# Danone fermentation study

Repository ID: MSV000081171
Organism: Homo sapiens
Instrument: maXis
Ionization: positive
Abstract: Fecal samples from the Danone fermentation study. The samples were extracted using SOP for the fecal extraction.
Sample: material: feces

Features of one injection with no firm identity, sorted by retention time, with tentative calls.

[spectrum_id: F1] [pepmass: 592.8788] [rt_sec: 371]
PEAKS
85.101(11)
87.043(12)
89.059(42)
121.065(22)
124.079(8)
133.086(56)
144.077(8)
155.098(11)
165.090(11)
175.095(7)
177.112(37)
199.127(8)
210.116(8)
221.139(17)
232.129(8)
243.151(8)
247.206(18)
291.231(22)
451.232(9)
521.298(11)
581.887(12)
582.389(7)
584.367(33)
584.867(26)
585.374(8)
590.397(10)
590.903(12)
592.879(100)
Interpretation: Fragments with one fitting formula: 133.086 C6H13O3+, 121.065 C8H9O+, 89.059 C4H9O2+, 87.043 C4H7O2+, 85.101 C6H13+. Often a marker: 133.086 (polyethylene glycol unit), 89.059 (polyethylene glycol unit); isomers are possible.

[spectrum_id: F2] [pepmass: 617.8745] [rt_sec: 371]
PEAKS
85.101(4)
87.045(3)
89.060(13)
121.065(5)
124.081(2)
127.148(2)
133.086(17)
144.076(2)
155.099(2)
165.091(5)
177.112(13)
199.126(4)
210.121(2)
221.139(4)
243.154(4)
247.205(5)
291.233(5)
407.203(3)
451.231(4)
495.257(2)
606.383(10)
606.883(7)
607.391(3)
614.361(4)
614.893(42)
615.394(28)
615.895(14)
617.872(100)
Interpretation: Fragments with one fitting formula: 144.076 C5H10N3O2+, 133.086 C6H13O3+, 127.148 C9H19+, 121.065 C8H9O+, 89.060 C4H9O2+, 85.101 C6H13+. Often a marker: 133.086 (polyethylene glycol unit), 89.060 (polyethylene glycol unit); isomers are possible.

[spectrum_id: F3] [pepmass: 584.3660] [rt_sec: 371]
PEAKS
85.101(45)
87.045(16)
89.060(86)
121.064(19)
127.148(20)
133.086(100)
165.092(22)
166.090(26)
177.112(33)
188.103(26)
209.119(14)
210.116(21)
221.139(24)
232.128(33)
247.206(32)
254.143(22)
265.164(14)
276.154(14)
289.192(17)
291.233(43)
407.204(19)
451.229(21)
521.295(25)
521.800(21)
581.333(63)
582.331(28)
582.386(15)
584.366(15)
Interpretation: Fragments with one fitting formula: 133.086 C6H13O3+, 127.148 C9H19+, 89.060 C4H9O2+, 85.101 C6H13+. Often a marker: 133.086 (polyethylene glycol unit), 89.060 (polyethylene glycol unit); isomers are possible.

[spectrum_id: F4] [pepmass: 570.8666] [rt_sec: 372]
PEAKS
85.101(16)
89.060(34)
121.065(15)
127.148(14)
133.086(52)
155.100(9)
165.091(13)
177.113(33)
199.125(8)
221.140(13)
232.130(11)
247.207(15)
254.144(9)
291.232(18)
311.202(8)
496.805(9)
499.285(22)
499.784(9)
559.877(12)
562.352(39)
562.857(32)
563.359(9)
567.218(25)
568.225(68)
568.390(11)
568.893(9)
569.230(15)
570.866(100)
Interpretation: Fragments with one fitting formula: 133.086 C6H13O3+, 127.148 C9H19+, 121.065 C8H9O+, 89.060 C4H9O2+, 85.101 C6H13+. Often a marker: 133.086 (polyethylene glycol unit), 89.060 (polyethylene glycol unit); isomers are possible.

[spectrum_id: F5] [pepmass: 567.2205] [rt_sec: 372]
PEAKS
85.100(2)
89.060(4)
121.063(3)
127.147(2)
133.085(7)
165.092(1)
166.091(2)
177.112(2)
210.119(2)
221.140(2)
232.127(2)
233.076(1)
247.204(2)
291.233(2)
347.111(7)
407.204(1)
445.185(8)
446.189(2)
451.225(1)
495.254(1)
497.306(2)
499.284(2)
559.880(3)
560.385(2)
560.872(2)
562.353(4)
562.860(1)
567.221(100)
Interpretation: [M+Na]+ of C29H36O10; best candidate, uncertain: 10-Deacetylbaccatin III, CC(=O)OC12COC1CC(O)C1(C)C(=O)C(O)C3=C(C)C(O)CC(O)(C(OC(=O)c4ccccc4)C21)C3(C)C.

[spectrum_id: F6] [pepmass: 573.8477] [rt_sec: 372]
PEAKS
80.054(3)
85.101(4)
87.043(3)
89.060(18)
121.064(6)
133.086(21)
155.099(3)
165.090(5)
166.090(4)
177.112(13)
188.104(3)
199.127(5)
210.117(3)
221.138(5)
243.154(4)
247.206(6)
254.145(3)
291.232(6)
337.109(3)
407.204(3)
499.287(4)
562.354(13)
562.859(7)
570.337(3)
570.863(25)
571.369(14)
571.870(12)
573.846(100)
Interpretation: Fragments with one fitting formula: 133.086 C6H13O3+, 89.060 C4H9O2+, 87.043 C4H7O2+, 85.101 C6H13+. Often a marker: 133.086 (polyethylene glycol unit), 89.060 (polyethylene glycol unit); isomers are possible.

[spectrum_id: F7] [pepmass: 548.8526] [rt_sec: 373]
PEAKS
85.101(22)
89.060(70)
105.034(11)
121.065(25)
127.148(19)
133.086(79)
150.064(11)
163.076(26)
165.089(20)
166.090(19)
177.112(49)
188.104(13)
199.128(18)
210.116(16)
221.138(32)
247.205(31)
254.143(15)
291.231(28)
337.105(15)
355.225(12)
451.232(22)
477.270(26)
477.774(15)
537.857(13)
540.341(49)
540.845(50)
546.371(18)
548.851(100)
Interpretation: Fragments with one fitting formula: 127.148 C9H19+, 121.065 C8H9O+, 89.060 C4H9O2+, 85.101 C6H13+. Often a marker: 89.060 (polyethylene glycol unit); isomers are possible.

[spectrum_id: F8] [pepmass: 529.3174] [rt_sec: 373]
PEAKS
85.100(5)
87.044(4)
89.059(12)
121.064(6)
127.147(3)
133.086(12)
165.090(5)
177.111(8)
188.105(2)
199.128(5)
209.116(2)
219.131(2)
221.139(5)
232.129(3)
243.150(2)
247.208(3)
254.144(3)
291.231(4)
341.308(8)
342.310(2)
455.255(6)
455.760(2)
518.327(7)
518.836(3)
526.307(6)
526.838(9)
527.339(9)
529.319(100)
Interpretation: Fragments with one fitting formula: 133.086 C6H13O3+, 89.059 C4H9O2+, 87.044 C4H7O2+, 85.100 C6H13+. Often a marker: 133.086 (polyethylene glycol unit), 89.059 (polyethylene glycol unit); isomers are possible.

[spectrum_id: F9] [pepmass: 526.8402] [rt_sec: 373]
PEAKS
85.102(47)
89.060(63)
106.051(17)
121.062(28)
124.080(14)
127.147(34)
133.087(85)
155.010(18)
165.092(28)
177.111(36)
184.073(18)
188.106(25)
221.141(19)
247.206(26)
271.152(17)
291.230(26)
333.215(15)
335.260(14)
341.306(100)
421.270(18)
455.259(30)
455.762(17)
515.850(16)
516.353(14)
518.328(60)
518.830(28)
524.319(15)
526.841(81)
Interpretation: Fragments with one fitting formula: 127.147 C9H19+, 89.060 C4H9O2+, 85.102 C6H13+. Often a marker: 89.060 (polyethylene glycol unit); isomers are possible.

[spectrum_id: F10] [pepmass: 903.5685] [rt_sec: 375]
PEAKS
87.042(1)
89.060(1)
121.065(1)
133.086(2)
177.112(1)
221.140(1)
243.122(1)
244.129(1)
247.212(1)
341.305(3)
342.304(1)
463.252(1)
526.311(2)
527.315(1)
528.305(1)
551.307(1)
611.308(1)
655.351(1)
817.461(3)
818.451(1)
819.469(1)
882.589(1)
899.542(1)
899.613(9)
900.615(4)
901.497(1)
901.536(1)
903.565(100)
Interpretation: Ion formula probably C45H84NaO16+. Another ion of the same compound would help confirm this.

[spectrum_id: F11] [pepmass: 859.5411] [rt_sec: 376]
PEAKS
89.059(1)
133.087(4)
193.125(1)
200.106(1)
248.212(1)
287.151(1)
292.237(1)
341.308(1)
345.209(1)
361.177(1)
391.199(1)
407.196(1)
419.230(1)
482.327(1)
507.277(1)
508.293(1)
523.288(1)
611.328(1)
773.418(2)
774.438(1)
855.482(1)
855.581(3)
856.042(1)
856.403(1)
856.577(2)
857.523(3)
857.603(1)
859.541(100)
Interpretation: Ion formula probably C43H80NaO15+. A better scan would help confirm this.

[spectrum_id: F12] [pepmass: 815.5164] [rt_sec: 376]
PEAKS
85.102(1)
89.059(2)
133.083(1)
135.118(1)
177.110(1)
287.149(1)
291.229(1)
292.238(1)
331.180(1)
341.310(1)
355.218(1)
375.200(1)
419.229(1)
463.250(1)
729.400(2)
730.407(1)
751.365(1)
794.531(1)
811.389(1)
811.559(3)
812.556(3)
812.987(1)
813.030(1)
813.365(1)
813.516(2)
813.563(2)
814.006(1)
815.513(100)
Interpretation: Ion formula probably C41H76NaO14+. Another ion of the same compound would help confirm this.

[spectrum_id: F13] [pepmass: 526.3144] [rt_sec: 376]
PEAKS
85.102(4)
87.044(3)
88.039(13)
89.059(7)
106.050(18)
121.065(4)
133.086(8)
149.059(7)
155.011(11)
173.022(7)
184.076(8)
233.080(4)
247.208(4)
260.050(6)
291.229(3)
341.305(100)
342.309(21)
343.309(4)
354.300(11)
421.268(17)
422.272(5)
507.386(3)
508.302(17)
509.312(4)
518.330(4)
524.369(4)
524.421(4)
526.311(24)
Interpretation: Probably LPS 18:0, C24H48NO9P, as [M+H]+.
Fragment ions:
  85.102 = C6H13+
  88.039 = C3H6NO2+
  89.059 = C4H9O2+
  106.050 = C3H8NO3+
  121.065 = C8H9O+
  133.086 = C6H13O3+
  149.059 = C9H9O2+
  155.011 = C3H8O5P+
  173.022 = C3H10O6P+
  184.076 = C12H10NO+
  341.305 = C21H41O3+ loss of C3H8NO6P
  354.300 = C21H40NO3+ loss of C3H9O6P
  508.302 = C24H47NO8P+ loss of H2O
  526.311 = C24H49NO9P+ precursor

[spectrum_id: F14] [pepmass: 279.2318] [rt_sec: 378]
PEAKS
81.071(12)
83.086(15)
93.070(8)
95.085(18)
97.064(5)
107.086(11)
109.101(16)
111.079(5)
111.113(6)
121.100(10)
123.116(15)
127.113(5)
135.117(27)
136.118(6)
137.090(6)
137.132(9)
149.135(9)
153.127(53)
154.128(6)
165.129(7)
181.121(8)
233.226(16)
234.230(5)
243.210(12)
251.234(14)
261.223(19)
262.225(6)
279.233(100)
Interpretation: The ion is C18H31O2+. A better scan would help confirm this.
Fragment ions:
  83.086 = C6H11+ loss of C12H20O2
  93.070 = C7H9+ loss of C11H22O2
  95.085 = C7H11+ loss of C11H20O2
  97.064 = C6H9O+ loss of C12H22O
  107.086 = C8H11+ loss of C10H20O2
  109.101 = C8H13+ loss of C10H18O2
  121.100 = C9H13+ loss of C9H18O2
  123.116 = C9H15+ loss of C9H16O2
  135.117 = C10H15+ loss of C8H16O2
  137.132 = C10H17+ loss of C8H14O2
  153.127 = C10H17O+ loss of C8H14O
  181.121 = C11H17O2+ loss of C7H14
  233.226 = C17H29+ loss of CH2O2
  243.210 = C18H27+ loss of 2 H2O
  279.233 = C18H31O2+ precursor

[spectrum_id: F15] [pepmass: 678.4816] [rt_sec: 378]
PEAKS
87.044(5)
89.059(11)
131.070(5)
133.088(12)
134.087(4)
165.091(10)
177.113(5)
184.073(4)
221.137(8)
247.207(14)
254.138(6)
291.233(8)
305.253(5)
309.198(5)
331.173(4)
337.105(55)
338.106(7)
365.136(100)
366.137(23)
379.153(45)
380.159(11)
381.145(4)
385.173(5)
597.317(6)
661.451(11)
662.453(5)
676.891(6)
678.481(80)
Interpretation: Fragments with one fitting formula: 89.059 C4H9O2+, 87.044 C4H7O2+.

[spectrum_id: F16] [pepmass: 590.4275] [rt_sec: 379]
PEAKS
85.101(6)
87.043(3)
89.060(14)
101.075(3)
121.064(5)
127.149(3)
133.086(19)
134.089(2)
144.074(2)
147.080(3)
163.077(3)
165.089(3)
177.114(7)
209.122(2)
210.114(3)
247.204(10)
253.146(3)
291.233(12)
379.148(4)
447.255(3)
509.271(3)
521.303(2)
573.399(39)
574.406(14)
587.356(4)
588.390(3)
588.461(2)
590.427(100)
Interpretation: [M+NH4]+ of C31H56O9; a weak lead is CCCCCCCCCc1ccc(OCCOCCOCCOCCOCCOCCOCCOCCO)cc1 or something close to it.
Fragment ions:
  85.101 = C6H13+
  87.043 = C4H7O2+
  121.064 = C8H9O+
  127.149 = C9H19+
  147.080 = C10H11O+
  291.233 = C19H31O2+
  573.399 = C31H57O9+ loss of NH3
  590.427 = C31H60NO9+ precursor
Candidates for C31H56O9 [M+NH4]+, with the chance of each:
  CCCCCCC(C)(C)c1ccc(OCCOCCOCCOCCOCCOCCOCCOCCO)cc1, p=0.19
  CCCCCCCCCc1ccc(OCCOCCOCCOCCOCCOCCOCCOCCO)cc1, p=0.18
  not listed, p=0.63

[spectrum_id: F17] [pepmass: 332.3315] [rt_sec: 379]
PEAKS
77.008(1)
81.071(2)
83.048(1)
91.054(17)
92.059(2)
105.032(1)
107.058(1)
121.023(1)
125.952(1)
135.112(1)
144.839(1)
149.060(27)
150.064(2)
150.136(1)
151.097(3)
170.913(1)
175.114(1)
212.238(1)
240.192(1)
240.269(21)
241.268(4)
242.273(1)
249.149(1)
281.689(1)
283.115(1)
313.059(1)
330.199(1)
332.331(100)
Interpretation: The ion is C23H42N+.
Fragment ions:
  81.071 = C6H9+
  91.054 = C7H7+
  240.269 = C16H34N+ loss of C7H8
  332.331 = C23H42N+ precursor

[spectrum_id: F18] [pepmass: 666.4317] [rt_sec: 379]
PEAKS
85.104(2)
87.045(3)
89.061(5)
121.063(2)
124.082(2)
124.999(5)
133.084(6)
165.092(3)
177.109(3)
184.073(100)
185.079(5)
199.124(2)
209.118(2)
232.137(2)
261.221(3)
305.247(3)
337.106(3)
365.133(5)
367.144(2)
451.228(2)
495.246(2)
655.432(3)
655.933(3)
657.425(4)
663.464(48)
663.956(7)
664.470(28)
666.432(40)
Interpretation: Probably PC 25:1;O2, C33H64NO10P, as [M+H]+. A better scan would help confirm this.
Fragment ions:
  89.061 = C4H9O2+
  124.999 = C2H6O4P+
  184.073 = C5H15NO4P+
  666.432 = C33H65NO10P+ precursor

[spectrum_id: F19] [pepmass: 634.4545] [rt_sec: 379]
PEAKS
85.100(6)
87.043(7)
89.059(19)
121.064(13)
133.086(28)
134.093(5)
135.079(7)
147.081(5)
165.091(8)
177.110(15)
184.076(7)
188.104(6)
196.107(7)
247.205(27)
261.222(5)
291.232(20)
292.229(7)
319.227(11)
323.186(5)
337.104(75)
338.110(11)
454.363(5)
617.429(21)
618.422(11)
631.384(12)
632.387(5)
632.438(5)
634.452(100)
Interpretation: The ion is C33H64NO10+. A better scan would help confirm this.
Fragment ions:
  89.059 = C4H9O2+
  121.064 = C8H9O+
  133.086 = C6H13O3+
  147.081 = C10H11O+
  165.091 = C10H13O2+
  184.076 = C12H10NO+
  247.205 = C17H27O+
  261.222 = C18H29O+
  291.232 = C19H31O2+
  319.227 = C20H31O3+
  323.186 = C18H27O5+
  618.422 = C32H60NO10+ loss of CH4
  634.452 = C33H64NO10+ precursor
